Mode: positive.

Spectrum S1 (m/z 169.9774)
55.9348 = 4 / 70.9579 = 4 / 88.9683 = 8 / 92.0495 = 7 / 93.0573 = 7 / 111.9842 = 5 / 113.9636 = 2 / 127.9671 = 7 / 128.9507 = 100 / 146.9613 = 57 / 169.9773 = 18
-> Reads as inorganic or metal-containing ion. Estimated probability 0.80. It comes off at 7.6 min.

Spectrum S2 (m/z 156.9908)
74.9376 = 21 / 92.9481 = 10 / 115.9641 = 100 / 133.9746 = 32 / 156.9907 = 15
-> Reads as inorganic or metal-containing ion. Estimated probability 0.80. It comes off at 7.6 min.

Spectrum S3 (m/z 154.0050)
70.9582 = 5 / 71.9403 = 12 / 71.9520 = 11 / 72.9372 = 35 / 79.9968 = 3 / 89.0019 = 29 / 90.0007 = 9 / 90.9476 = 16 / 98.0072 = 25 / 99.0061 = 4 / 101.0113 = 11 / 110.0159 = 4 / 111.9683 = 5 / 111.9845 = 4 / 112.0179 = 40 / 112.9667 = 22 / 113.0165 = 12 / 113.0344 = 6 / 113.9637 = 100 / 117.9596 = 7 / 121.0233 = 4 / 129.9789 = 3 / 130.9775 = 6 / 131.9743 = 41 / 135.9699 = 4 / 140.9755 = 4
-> Probably not a sample metabolite as such: iron adduct ion, FeC4H11ONa+. Estimated probability 0.90. It comes off at 7.6 min.

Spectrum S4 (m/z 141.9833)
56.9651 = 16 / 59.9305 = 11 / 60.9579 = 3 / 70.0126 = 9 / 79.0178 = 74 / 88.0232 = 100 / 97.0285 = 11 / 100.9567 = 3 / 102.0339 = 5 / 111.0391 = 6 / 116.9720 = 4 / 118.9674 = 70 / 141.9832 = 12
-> Reads as inorganic or metal-containing ion. A better scan would help confirm this. Estimated probability 0.78. It comes off at 7.6 min.

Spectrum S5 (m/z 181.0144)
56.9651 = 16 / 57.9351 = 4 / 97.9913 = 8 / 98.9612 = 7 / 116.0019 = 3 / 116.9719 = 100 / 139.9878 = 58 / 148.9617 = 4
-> Reads as inorganic or metal-containing ion. Estimated probability 0.80. It comes off at 7.6 min.

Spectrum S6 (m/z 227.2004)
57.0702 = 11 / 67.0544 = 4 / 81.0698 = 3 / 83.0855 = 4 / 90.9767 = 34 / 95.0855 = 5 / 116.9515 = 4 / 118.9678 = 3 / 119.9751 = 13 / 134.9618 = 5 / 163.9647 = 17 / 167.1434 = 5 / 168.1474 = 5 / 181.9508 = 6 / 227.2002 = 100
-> Ion formula C14H27O2+; adduct and structure open. A better scan would help confirm this. It comes off at 7.6 min.

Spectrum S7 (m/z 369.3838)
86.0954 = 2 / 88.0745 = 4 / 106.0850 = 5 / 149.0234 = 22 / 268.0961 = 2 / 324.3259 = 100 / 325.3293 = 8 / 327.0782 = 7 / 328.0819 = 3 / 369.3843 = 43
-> [M+H]+ of C23H48N2O; probably Stearamidopropyl dimethylamine, CCCCCCCCCCCCCCCCCC(=O)NCCCN(C)C or a near isomer. A better scan would help confirm this. Estimated probability 0.75. It comes off at 7.6 min.
Assigned peaks: 369.3843: C23H49N2O+ (precursor); 324.3259: C21H42NO+ (C2H7N lost)
Ranked candidates for C23H48N2O [M+H]+: Stearamidopropyl dimethylamine, CCCCCCCCCCCCCCCCCC(=O)NCCCN(C)C: 0.75; something else: 0.25

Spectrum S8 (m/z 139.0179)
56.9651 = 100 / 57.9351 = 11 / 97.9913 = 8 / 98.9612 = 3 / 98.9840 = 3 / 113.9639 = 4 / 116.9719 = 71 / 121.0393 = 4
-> Reads as inorganic or metal-containing ion. Estimated probability 0.80. It comes off at 7.7 min.

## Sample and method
Study organism: Mammalia
Mass spectrometer: Q Exactive
Material: in vitro digested food
Method: LC-MS/MS, Q Exactive, DDA
Extract: 50% methanol
Study: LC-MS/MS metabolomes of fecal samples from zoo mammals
